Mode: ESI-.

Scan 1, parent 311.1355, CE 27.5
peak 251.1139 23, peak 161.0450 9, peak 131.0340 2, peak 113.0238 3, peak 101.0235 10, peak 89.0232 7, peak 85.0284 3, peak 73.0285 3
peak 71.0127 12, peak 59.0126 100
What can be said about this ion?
Neutral losses: C2H4O2 to 251.1139. Tentative formulas, best first: C13H19N4O5-, score 0.12. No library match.

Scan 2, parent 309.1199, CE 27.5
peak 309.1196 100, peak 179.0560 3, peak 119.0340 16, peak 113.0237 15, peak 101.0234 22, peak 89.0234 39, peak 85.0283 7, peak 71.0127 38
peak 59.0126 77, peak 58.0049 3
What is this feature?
Tentative formulas, best first: C13H17N4O5-, score 0.66. If right, neutral C13H18N4O5, [M-H]-. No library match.

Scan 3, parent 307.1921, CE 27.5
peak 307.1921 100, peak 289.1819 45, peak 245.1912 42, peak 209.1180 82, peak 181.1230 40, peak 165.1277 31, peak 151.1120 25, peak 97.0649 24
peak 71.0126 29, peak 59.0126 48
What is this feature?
Neutral losses: H2O to 289.1819. No formula scored well. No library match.

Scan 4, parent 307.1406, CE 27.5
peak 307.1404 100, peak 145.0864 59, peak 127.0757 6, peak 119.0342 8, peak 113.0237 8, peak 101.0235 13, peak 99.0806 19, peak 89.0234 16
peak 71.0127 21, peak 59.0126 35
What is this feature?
Tentative formulas, best first: C14H19N4O4-, score 0.47. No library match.

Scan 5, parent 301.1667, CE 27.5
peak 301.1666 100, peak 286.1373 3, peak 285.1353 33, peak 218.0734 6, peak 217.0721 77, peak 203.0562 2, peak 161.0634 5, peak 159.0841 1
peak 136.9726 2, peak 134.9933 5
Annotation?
Tentative formulas, best first: C15H25O6-, score 0.44. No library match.

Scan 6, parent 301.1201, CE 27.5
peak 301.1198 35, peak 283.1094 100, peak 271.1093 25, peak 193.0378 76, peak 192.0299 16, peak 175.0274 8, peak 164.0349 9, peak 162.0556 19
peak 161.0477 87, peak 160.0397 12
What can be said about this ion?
Tentative composition C16H17N2O4-. Estimated probability 0.60.
Fragment ions: 160.0397 C9H6NO2-; 161.0477 C9H7NO2-•; 162.0556 C9H8NO2-; 164.0349 C8H6NO3-; 192.0299 C9H6NO4-; 193.0378 C9H7NO4-•; 271.1093 C15H15N2O3- (loss of CH2O); 283.1094 C16H15N2O3- (loss of H2O); 301.1198 C16H17N2O4- (precursor)
Chance of each structure for C16H18N2O4 [M-H]-: 0.16 Cc1ncc(CO)c(C2NCCc3cc(O)c(O)cc32)c1O; 0.84 other

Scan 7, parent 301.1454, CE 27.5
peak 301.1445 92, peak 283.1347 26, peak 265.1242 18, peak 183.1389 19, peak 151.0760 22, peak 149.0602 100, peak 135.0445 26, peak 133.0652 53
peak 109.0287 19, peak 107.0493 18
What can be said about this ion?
Tentative composition C18H21O4-. Estimated probability 0.66.
Fragment ions: 109.0287 C6H5O2-; 133.0652 C9H9O-; 135.0445 C8H7O2-; 149.0602 C9H9O2-; 151.0760 C9H11O2-; 265.1242 C18H17O2- (loss of 2 H2O); 283.1347 C18H19O3- (loss of H2O); 301.1445 C18H21O4- (precursor)

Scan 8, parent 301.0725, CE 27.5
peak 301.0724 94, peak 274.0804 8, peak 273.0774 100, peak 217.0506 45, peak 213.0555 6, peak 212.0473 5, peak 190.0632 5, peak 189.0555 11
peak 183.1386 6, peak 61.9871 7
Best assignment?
Tentative composition C16H13O6-. Estimated probability 0.53.
Fragment ions: 189.0555 C11H9O3-; 213.0555 C13H9O3- (loss of C3H4O3); 217.0506 C12H9O4- (loss of C4H4O2); 273.0774 C15H13O5- (loss of CO); 301.0724 C16H13O6- (precursor)

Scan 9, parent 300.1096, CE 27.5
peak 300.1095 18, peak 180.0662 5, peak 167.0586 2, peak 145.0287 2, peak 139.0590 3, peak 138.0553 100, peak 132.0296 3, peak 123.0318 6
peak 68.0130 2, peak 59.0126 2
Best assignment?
No formula scored well. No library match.

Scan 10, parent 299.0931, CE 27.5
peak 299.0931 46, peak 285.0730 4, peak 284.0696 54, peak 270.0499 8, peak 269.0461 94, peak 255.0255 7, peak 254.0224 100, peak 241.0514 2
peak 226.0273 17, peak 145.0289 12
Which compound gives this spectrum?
Composition C17H15O5-; not identified further. Estimated probability 1.00.
Fragment ions: 145.0289 C9H5O2-; 269.0461 C15H9O5- (loss of C2H6); 284.0696 C16H12O5-•; 299.0931 C17H15O5- (precursor)

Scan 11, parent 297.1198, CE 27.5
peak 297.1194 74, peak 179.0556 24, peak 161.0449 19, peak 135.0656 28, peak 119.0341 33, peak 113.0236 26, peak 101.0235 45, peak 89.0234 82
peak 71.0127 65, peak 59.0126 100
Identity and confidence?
Tentative formulas, best first: C12H17N4O5-, score 0.35. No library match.

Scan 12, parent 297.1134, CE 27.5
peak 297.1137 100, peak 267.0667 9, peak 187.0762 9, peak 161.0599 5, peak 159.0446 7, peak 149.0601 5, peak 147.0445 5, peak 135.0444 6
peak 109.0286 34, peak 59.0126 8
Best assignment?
Composition C18H17O4-; not identified further.

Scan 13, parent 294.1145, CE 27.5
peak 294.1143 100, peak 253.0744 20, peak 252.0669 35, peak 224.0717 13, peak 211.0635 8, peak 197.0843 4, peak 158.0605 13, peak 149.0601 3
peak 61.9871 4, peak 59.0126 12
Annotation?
Neutral losses: C3H6 to 252.0669. Tentative formulas, best first: C18H16NO3-, score 0.33. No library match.

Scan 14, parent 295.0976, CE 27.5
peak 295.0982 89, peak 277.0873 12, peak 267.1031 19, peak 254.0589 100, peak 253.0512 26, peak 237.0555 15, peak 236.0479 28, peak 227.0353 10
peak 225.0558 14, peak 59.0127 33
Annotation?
Tentatively C=CCc1cc(-c2cc(C=CC=O)ccc2O)c(O)cc1O or a related isomer (C18H16O4, [M-H]-). Estimated probability 0.51.
Fragment ions: 225.0558 C14H9O3- (loss of C4H6O); 227.0353 C13H7O4- (loss of C5H8); 236.0479 C15H8O3-•; 237.0555 C15H9O3- (loss of C3H6O); 253.0512 C15H9O4- (loss of C3H6); 254.0589 C15H10O4-•; 267.1031 C17H15O3- (loss of CO); 277.0873 C18H13O3- (loss of H2O); 295.0982 C18H15O4- (precursor)
Chance of each structure for C18H16O4 [M-H]-: 0.15 C=CCc1cc(-c2cc(C=CC=O)ccc2O)c(O)cc1O; 0.08 6-ethenyl-2-prop-2-enyl-6H-benzo[c]chromene-4,8,9-triol, C=CCc1cc(O)c2c(c1)-c1cc(O)c(O)cc1C(C=C)O2; 0.05 C=CCc1cc(O)c(O)c(-c2cc(C=CC=O)ccc2O)c1 (in silico); 0.72 other

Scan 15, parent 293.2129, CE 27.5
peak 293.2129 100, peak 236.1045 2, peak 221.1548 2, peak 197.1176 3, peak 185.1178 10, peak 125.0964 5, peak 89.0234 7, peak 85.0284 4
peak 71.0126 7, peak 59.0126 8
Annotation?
Composition C18H29O3-; not identified further.

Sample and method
Study organism: Lespedeza thunbergii subsp. Formosa
Instrument: Q Exactive
Project: Reference metabolome of Lespedeza thunbergii subsp. Formosa, several tissues, redundant spectra removed
